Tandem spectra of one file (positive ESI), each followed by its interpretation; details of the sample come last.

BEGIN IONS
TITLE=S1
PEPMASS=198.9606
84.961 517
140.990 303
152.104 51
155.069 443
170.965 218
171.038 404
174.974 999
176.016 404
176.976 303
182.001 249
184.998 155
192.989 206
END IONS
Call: Mass differences fit CO to 170.965. Observed at 95 s.

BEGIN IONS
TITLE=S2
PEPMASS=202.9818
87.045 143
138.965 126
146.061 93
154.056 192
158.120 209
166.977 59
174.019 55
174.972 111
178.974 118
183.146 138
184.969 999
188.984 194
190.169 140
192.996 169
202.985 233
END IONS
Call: Mass differences fit CH2O2 + H2O to 138.965. Observed at 109 s.

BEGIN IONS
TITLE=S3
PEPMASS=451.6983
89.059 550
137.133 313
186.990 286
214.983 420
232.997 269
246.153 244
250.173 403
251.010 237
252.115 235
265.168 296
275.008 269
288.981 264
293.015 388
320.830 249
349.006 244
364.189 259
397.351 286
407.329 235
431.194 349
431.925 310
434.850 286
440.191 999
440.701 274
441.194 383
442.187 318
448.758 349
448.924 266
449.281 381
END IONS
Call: Low-mass fragments fit 137.133 C10H17+, 89.059 C4H9O2+. Observed at 267 s.

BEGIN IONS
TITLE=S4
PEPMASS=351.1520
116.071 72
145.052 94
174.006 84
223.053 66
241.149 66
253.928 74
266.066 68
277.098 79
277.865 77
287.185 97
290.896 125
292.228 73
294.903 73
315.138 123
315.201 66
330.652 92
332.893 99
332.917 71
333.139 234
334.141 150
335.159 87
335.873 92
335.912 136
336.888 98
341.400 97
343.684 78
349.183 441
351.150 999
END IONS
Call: Mass differences fit H2O to 333.139. Low-mass fragments fit 116.071 C5H10NO2+. Observed at 298 s.

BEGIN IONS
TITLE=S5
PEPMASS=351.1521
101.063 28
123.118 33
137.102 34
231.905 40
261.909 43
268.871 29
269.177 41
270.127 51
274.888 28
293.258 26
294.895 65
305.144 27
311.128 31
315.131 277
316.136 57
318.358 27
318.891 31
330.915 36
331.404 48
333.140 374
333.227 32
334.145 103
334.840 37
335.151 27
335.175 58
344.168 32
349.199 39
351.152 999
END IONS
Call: Mass differences fit H2O to 333.140, 2 H2O to 315.131. Low-mass fragments fit 123.118 C9H15+. Formula candidates: C12H23N4O8+ (score 0.20, explains 47%). Observed at 323 s.

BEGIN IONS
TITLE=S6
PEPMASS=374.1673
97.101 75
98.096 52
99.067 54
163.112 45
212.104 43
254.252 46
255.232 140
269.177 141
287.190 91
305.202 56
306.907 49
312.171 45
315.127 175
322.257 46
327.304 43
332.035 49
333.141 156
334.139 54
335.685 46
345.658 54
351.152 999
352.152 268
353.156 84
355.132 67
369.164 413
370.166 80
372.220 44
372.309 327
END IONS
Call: Low-mass fragments fit 98.096 C6H12N+, 97.101 C7H13+. Observed at 332 s.

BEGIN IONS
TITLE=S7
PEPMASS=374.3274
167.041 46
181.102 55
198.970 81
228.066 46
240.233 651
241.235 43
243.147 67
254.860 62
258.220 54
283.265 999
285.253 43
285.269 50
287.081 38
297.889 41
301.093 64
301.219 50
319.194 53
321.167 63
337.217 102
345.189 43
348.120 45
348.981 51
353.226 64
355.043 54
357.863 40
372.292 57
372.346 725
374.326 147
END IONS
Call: Best ion formula, uncertain: C21H44NO4+. Confidence 0.58. Observed at 372 s.
Fragment ions: 240.233 = C15H30NO+ | 258.220 = C18H28N+ | 283.265 = C18H35O2+ | 374.326 = precursor

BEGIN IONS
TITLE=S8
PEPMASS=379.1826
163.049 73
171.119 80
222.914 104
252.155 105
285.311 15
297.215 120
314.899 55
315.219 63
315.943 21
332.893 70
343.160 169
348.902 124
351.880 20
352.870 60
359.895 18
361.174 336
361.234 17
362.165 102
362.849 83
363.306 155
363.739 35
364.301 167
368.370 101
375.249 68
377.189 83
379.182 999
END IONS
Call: Mass differences fit H2O to 361.174, 2 H2O to 343.160. Observed at 384 s.

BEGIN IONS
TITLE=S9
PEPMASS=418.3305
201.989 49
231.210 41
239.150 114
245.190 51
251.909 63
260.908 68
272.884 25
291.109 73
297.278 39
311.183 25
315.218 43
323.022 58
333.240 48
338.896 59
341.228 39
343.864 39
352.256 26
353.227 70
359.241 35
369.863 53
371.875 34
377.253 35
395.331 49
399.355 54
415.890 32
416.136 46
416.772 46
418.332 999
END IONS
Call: Best ion formula, uncertain: C26H44NO3+. Observed at 417 s.

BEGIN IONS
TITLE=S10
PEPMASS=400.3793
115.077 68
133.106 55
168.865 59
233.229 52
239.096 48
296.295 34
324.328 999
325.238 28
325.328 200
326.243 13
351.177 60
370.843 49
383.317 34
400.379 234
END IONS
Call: Best ion formula, uncertain: C24H50NO3+. Confidence 0.79. Observed at 469 s.
Fragment ions: 115.077 = C6H11O2+ | 324.328 = C21H42NO+ | 400.379 = precursor

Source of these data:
Source: Homo sapiens
MS platform: maXis
Method: C18 reverse phase, ESI positive, maXis
Clinical group: healthy
Material: facial skin swab
Extract: ethanol-water 1:1
Title: Shiseido skin samples
Keywords: skin, beauty products
